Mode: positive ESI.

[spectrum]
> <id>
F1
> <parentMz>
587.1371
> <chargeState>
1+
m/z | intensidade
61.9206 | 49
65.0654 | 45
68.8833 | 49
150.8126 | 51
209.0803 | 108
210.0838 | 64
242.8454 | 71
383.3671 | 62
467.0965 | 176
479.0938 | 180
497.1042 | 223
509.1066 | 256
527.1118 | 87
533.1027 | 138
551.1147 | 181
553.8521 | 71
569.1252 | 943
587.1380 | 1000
Tentatively Schaftoside, O=c1cc(-c2ccc(O)cc2)oc2c(C3OCC(O)C(O)C3O)c(O)c(C3OC(CO)C(O)C(O)C3O)c(O)c12 (C26H28O14, [M+Na]+). Class: Flavonoids. (p = 0.60). RT 4.1 min.
Possible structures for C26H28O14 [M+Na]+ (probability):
Schaftoside, O=c1cc(-c2ccc(O)cc2)oc2c(C3OCC(O)C(O)C3O)c(O)c(C3OC(CO)C(O)C(O)C3O)c(O)c12 0.60
Isoschaftoside, O=c1cc(-c2ccc(O)cc2)oc2c(C3OC(CO)C(O)C(O)C3O)c(O)c(C3OCC(O)C(O)C3O)c(O)c12 0.11
COc1ccc(-c2cc(=O)c3c(O)c(C4OCC(O)C(O)C4O)c(O)c(C4OCC(O)C(O)C4O)c3o2)cc1O 0.03
something else 0.26
Annotated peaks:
209.0803 C11H13O4+
479.0938 C23H20NaO10+
497.1042 C23H22NaO11+ (loss of C3H6O3)
569.1252 C26H26NaO13+ (loss of H2O)
587.1380 C26H28NaO14+ precursor

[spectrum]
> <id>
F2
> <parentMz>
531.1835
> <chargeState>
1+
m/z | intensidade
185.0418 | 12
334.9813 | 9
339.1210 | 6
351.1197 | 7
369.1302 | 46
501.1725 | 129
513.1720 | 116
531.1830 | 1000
[M+Na]+ of C25H32O11; a weak lead is Clemastanin A, COc1cc(C2Oc3c(OC4OC(CO)C(O)C(O)C4O)cc(CCCO)cc3C2CO)ccc1O or something close to it. (p = 0.52). RT 4.0 min.
Possible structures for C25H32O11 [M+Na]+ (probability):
Clemastanin A, COc1cc(C2Oc3c(OC4OC(CO)C(O)C(O)C4O)cc(CCCO)cc3C2CO)ccc1O 0.07
Massonianoside D, COc1cc(C2Oc3c(O)cc(CCCO)cc3C2CO)ccc1OC1OC(CO)C(O)C(O)C1O 0.05
something else 0.88
Annotated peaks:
185.0418 C6H10NaO5+
351.1197 C19H20NaO5+
369.1302 C19H22NaO6+
501.1725 C24H30NaO10+ (loss of CH2O)
513.1720 C25H30NaO10+ (loss of H2O)
531.1830 C25H32NaO11+ precursor

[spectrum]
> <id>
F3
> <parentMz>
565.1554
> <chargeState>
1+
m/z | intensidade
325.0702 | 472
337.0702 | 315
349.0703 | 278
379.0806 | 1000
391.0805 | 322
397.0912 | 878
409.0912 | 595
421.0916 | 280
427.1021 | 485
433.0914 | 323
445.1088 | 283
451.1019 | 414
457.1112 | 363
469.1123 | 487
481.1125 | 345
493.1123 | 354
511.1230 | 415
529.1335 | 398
Composition C26H29O14+; not identified further. Class: Flavonoids. (p = 1.00). RT 4.1 min.
Annotated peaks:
325.0702 C18H13O6+
337.0702 C19H13O6+
397.0912 C21H17O8+
421.0916 C23H17O8+
427.1021 C22H19O9+
433.0914 C24H17O8+
451.1019 C24H19O9+
457.1112 C23H21O10+
469.1123 C24H21O10+ (loss of C2H8O4)
481.1125 C25H21O10+ (loss of CH8O4)
493.1123 C26H21O10+ (loss of H8O4)
511.1230 C26H23O11+ (loss of 3 H2O)
529.1335 C26H25O12+ (loss of 2 H2O)

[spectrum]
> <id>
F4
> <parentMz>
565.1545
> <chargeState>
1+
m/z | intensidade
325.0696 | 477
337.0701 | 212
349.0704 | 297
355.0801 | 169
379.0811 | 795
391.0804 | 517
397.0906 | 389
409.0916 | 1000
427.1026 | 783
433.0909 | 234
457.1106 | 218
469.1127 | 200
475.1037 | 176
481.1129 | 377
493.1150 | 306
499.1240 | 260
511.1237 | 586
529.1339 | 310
Composition C26H29O14+; not identified further. Class: Flavonoids. (p = 1.00). RT 3.9 min.
Annotated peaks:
325.0696 C18H13O6+
337.0701 C19H13O6+
355.0801 C19H15O7+
397.0906 C21H17O8+
427.1026 C22H19O9+
433.0909 C24H17O8+
457.1106 C23H21O10+
469.1127 C24H21O10+ (loss of C2H8O4)
475.1037 C26H19O9+ (loss of H10O5)
481.1129 C25H21O10+ (loss of CH8O4)
493.1150 C26H21O10+ (loss of H8O4)
499.1240 C25H23O11+ (loss of CH6O3)
511.1237 C26H23O11+ (loss of 3 H2O)
529.1339 C26H25O12+ (loss of 2 H2O)

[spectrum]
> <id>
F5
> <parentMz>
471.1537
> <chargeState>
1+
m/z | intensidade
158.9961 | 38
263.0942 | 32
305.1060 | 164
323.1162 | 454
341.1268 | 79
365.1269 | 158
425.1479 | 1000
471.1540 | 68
Precursor loses CH2O2 to 425.1479. Candidate ion formulas, none certain: C19H27N4O8S+ (96% of fragment height). RT 4.0 min.

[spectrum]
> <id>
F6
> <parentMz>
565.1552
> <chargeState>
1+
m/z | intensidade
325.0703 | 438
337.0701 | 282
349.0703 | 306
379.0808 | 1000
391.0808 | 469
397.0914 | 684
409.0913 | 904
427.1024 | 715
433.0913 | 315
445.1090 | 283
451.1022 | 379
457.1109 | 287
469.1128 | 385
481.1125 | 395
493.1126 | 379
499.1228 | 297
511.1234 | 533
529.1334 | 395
Composition C26H29O14+; not identified further. (p = 1.00). RT 4.0 min.
Annotated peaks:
325.0703 C18H13O6+
337.0701 C19H13O6+
397.0914 C21H17O8+
427.1024 C22H19O9+
433.0913 C24H17O8+
451.1022 C24H19O9+
457.1109 C23H21O10+
469.1128 C24H21O10+ (loss of C2H8O4)
481.1125 C25H21O10+ (loss of CH8O4)
493.1126 C26H21O10+ (loss of H8O4)
499.1228 C25H23O11+ (loss of CH6O3)
511.1234 C26H23O11+ (loss of 3 H2O)
529.1334 C26H25O12+ (loss of 2 H2O)

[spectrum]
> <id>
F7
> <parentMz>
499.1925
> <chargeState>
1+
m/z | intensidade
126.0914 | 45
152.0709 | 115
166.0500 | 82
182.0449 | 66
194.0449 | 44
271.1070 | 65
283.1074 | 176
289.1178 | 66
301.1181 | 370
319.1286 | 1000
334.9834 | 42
Likely formula C22H30N2O11 ([M+H]+, ion C22H31N2O11+). (p = 0.86). RT 3.9 min.
Annotated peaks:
126.0914 C7H12NO+
152.0709 C8H10NO2+
166.0500 C8H8NO3+
182.0449 C8H8NO4+
194.0449 C9H8NO4+
271.1070 C15H15N2O3+
289.1178 C15H17N2O4+
301.1181 C16H17N2O4+
319.1286 C16H19N2O5+

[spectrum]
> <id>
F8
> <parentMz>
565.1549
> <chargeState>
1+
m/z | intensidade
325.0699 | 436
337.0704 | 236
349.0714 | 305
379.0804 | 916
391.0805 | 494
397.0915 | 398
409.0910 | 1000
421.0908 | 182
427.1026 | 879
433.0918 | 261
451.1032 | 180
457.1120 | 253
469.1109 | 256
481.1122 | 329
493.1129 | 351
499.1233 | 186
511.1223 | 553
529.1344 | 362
Composition C26H29O14+; not identified further. Class: Flavonoids. (p = 1.00). RT 4.0 min.
Annotated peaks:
325.0699 C18H13O6+
337.0704 C19H13O6+
397.0915 C21H17O8+
421.0908 C23H17O8+
427.1026 C22H19O9+
433.0918 C24H17O8+
451.1032 C24H19O9+
457.1120 C23H21O10+
469.1109 C24H21O10+ (loss of C2H8O4)
481.1122 C25H21O10+ (loss of CH8O4)
493.1129 C26H21O10+ (loss of H8O4)
499.1233 C25H23O11+ (loss of CH6O3)
511.1223 C26H23O11+ (loss of 3 H2O)
529.1344 C26H25O12+ (loss of 2 H2O)

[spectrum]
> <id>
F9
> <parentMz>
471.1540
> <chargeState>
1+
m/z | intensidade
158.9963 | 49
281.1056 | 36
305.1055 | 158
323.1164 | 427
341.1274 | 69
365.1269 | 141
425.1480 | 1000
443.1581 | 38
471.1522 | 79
Precursor loses CH2O2 to 425.1480. Candidate ion formulas, none certain: C18H33O10P2+ (100% of fragment height); C23H29NaO7P+ (97% of fragment height); C19H27N4O8S+ (97% of fragment height). RT 3.9 min.

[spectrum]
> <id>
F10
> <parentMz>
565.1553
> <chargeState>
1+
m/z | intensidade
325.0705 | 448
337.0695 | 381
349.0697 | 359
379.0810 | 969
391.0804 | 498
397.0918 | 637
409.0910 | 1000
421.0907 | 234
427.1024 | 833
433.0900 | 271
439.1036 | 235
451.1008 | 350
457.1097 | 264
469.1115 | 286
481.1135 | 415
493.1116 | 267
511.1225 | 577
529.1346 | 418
Composition C26H29O14+; not identified further. Class: Flavonoids. (p = 1.00). RT 4.1 min.
Annotated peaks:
325.0705 C18H13O6+
337.0695 C19H13O6+
397.0918 C21H17O8+
421.0907 C23H17O8+
427.1024 C22H19O9+
433.0900 C24H17O8+
439.1036 C23H19O9+
451.1008 C24H19O9+
469.1115 C24H21O10+ (loss of C2H8O4)
481.1135 C25H21O10+ (loss of CH8O4)
493.1116 C26H21O10+ (loss of H8O4)
511.1225 C26H23O11+ (loss of 3 H2O)
529.1346 C26H25O12+ (loss of 2 H2O)

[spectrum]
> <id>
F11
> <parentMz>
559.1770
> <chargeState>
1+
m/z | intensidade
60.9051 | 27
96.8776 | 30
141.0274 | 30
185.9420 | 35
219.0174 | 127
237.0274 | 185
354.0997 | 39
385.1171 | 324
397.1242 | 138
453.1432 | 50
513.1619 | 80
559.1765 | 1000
Ion formula probably C26H32NaO12+. This scan alone may not settle the call. RT 4.0 min.

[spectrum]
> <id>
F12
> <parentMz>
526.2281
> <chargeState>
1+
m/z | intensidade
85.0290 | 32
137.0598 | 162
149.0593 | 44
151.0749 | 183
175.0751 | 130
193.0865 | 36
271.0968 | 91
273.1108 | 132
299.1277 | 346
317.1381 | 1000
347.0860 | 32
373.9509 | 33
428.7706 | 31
[M+NH4]+ of C25H32O11; a weak lead is 4,7'-Epoxy-3'-methoxy-4',5,9,9'-lignanetetrol 9'-glucoside, COc1cc(C2Oc3c(O)cc(CCCO)cc3C2COC2OC(CO)C(O)C(O)C2O)ccc1O or something close to it. Class: 2-arylbenzofuran flavonoids. (p = 0.52). RT 4.0 min.
Possible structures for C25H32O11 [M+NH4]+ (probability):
4,7'-Epoxy-3'-methoxy-4',5,9,9'-lignanetetrol 9'-glucoside, COc1cc(C2Oc3c(O)cc(CCCO)cc3C2COC2OC(CO)C(O)C(O)C2O)ccc1O 0.28
Massonianoside D, COc1cc(C2Oc3c(O)cc(CCCO)cc3C2CO)ccc1OC1OC(CO)C(O)C(O)C1O 0.04
something else 0.68
Annotated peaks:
137.0598 C8H9O2+
149.0593 C9H9O2+
151.0749 C9H11O2+
175.0751 C11H11O2+
271.0968 C16H15O4+
273.1108 C16H17O4+
299.1277 C18H19O4+
317.1381 C18H21O5+

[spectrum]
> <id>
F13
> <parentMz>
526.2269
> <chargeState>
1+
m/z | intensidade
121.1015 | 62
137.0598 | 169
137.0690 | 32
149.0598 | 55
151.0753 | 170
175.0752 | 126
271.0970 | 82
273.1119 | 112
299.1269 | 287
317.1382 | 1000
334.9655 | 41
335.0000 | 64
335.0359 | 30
[M+NH4]+ of C25H32O11; a weak lead is 4,7'-Epoxy-3'-methoxy-4',5,9,9'-lignanetetrol 9'-glucoside, COc1cc(C2Oc3c(O)cc(CCCO)cc3C2COC2OC(CO)C(O)C(O)C2O)ccc1O or something close to it. Class: 2-arylbenzofuran flavonoids. (p = 0.52). RT 3.9 min.
Possible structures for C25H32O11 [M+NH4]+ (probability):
4,7'-Epoxy-3'-methoxy-4',5,9,9'-lignanetetrol 9'-glucoside, COc1cc(C2Oc3c(O)cc(CCCO)cc3C2COC2OC(CO)C(O)C(O)C2O)ccc1O 0.28
Massonianoside D, COc1cc(C2Oc3c(O)cc(CCCO)cc3C2CO)ccc1OC1OC(CO)C(O)C(O)C1O 0.04
something else 0.68
Annotated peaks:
121.1015 C9H13+
137.0598 C8H9O2+
149.0598 C9H9O2+
151.0753 C9H11O2+
175.0752 C11H11O2+
271.0970 C16H15O4+
273.1119 C16H17O4+
299.1269 C18H19O4+
317.1382 C18H21O5+

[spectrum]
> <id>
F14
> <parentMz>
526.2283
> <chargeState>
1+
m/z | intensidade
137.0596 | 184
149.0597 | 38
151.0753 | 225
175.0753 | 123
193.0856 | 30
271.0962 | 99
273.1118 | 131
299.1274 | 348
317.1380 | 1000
[M+NH4]+ of C25H32O11; a weak lead is 4,7'-Epoxy-3'-methoxy-4',5,9,9'-lignanetetrol 9'-glucoside, COc1cc(C2Oc3c(O)cc(CCCO)cc3C2COC2OC(CO)C(O)C(O)C2O)ccc1O or something close to it. Class: 2-arylbenzofuran flavonoids. (p = 0.52). RT 4.0 min.
Possible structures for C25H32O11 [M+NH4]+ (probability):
4,7'-Epoxy-3'-methoxy-4',5,9,9'-lignanetetrol 9'-glucoside, COc1cc(C2Oc3c(O)cc(CCCO)cc3C2COC2OC(CO)C(O)C(O)C2O)ccc1O 0.28
Massonianoside D, COc1cc(C2Oc3c(O)cc(CCCO)cc3C2CO)ccc1OC1OC(CO)C(O)C(O)C1O 0.04
something else 0.68
Annotated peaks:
137.0596 C8H9O2+
151.0753 C9H11O2+
175.0753 C11H11O2+
271.0962 C16H15O4+
273.1118 C16H17O4+
299.1274 C18H19O4+
317.1380 C18H21O5+

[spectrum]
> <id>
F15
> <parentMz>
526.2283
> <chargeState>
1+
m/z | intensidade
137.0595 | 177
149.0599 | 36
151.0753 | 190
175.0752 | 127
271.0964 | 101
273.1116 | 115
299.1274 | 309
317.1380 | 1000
[M+NH4]+ of C25H32O11; a weak lead is 4,7'-Epoxy-3'-methoxy-4',5,9,9'-lignanetetrol 9'-glucoside, COc1cc(C2Oc3c(O)cc(CCCO)cc3C2COC2OC(CO)C(O)C(O)C2O)ccc1O or something close to it. Class: 2-arylbenzofuran flavonoids. (p = 0.52). RT 4.0 min.
Possible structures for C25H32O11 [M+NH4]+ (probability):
4,7'-Epoxy-3'-methoxy-4',5,9,9'-lignanetetrol 9'-glucoside, COc1cc(C2Oc3c(O)cc(CCCO)cc3C2COC2OC(CO)C(O)C(O)C2O)ccc1O 0.28
Massonianoside D, COc1cc(C2Oc3c(O)cc(CCCO)cc3C2CO)ccc1OC1OC(CO)C(O)C(O)C1O 0.04
something else 0.68
Annotated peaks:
137.0595 C8H9O2+
151.0753 C9H11O2+
175.0752 C11H11O2+
271.0964 C16H15O4+
273.1116 C16H17O4+
299.1274 C18H19O4+
317.1380 C18H21O5+

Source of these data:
Sample origin: Satureja montana
Instrument: Orbitrap Fusion
Material: flower
Setting: botanical garden, adult live plants
Title: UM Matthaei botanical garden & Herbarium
Tags: Plant peptides
Accession: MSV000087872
